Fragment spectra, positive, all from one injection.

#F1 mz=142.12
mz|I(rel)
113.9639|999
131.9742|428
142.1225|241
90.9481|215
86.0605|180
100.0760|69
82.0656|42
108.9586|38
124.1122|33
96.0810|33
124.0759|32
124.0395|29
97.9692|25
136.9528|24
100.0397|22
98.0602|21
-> Not annotated. Elutes at 50 s.

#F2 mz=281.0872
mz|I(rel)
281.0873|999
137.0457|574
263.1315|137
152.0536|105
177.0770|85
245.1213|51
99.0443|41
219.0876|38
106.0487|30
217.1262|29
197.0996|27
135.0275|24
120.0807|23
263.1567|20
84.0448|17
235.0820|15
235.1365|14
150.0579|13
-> Small ions: 137.0457 C5H5N4O+, 99.0443 C5H7O2+. Elutes at 51 s.

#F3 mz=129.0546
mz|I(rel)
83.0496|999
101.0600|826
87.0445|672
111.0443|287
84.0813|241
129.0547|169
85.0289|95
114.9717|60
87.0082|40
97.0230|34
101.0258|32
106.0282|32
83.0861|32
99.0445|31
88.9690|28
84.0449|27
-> Small ions: 101.0600 C5H9O2+, 87.0445 C4H7O2+, 83.0496 C5H7O+. Elutes at 51 s.

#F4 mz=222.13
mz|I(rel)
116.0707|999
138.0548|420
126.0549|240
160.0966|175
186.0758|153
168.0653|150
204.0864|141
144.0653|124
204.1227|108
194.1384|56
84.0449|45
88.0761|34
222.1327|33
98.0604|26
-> Unknown. Elutes at 52 s.

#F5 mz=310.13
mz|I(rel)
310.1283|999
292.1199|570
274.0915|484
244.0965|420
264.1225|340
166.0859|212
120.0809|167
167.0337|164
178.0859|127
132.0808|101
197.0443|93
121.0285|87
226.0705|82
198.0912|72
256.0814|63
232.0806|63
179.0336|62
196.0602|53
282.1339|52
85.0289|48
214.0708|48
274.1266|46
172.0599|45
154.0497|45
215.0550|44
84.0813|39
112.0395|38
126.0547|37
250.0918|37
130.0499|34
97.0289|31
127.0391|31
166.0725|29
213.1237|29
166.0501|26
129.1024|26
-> Small ions: 132.0808 C9H10N+, 120.0809 C8H10N+, 85.0289 C4H5O2+. Often a marker: 120.0809 (phenylalanine immonium); isomers are possible. Elutes at 54 s.

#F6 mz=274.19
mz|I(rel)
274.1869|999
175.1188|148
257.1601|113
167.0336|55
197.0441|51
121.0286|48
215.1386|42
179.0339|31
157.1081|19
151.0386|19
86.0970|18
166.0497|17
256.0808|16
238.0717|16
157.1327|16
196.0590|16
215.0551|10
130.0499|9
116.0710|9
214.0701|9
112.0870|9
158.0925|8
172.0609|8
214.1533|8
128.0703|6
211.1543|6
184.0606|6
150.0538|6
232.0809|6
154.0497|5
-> Small ions: 112.0870 C5H10N3+, 86.0970 C5H12N+. Elutes at 56 s.

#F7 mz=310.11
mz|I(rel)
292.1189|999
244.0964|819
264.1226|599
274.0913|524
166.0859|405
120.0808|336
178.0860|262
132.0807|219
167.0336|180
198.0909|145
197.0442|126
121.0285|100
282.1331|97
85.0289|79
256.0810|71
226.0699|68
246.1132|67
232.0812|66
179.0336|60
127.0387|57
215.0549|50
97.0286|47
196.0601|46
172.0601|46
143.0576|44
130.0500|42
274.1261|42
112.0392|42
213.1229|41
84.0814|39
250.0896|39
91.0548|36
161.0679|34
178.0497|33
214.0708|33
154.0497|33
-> Reads as calcium adduct ion (CaC11H25NO4Cl+). Elutes at 57 s.

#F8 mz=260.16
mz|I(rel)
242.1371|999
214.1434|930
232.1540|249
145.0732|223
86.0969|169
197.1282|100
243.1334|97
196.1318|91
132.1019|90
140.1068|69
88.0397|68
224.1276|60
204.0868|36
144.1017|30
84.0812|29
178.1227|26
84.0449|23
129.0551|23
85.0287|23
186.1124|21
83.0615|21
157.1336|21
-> Small ions: 140.1068 C8H14NO+, 132.1019 C6H14NO2+, 86.0969 C5H12N+. Often a marker: 86.0969 (leucine or isoleucine immonium); isomers are possible. Elutes at 57 s.

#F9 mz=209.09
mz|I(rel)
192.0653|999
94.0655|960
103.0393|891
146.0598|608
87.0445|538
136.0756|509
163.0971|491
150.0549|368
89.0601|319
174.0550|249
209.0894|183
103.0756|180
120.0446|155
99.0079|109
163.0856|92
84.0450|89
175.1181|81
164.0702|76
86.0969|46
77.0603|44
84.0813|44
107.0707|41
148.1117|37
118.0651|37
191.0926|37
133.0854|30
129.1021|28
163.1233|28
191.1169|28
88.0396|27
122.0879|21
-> Small ions: 103.0393 C4H7O3+, 94.0655 C6H8N+, 87.0445 C4H7O2+. Elutes at 57 s.

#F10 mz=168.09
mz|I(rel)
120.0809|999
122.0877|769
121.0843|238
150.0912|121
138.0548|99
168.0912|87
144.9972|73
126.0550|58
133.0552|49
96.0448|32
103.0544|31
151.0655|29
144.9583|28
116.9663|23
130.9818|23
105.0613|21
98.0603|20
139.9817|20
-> Small ions: 138.0548 C7H8NO2+, 126.0550 C6H8NO2+, 120.0809 C8H10N+. Often a marker: 120.0809 (phenylalanine immonium); isomers are possible. Elutes at 59 s.

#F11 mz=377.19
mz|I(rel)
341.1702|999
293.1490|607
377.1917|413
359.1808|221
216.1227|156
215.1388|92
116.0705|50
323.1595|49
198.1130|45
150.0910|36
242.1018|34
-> Small ions: 116.0705 C5H10NO2+. Elutes at 64 s.

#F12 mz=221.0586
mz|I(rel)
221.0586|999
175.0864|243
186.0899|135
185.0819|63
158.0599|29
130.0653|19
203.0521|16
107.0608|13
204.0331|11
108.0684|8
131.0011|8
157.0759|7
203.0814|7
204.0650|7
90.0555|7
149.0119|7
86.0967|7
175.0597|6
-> Small ions: 130.0653 C9H8N+, 107.0608 C6H7N2+. Elutes at 72 s.

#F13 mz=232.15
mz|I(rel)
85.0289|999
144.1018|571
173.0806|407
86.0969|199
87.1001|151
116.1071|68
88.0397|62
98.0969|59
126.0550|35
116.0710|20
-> Small ions: 98.0969 C6H12N+, 86.0969 C5H12N+. Often a marker: 86.0969 (leucine or isoleucine immonium); isomers are possible. Elutes at 74 s.

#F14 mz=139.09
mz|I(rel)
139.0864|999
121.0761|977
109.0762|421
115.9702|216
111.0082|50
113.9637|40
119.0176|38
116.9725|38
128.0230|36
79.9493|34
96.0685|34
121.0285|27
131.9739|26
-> Not annotated. Elutes at 76 s.

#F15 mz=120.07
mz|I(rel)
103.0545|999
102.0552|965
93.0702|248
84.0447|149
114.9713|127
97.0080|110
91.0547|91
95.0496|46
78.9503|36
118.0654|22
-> Small ions: 91.0547 C7H7+. Elutes at 77 s.

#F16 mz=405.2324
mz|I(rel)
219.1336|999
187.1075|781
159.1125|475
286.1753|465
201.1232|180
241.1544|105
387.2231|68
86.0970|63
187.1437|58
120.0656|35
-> Small ions: 86.0970 C5H12N+. Elutes at 77 s.

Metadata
Source: Homo sapiens
MS platform: Q Exactive
Sample metadata: material: feces; method: Q Exactive
Data set: AMG SeedGrant
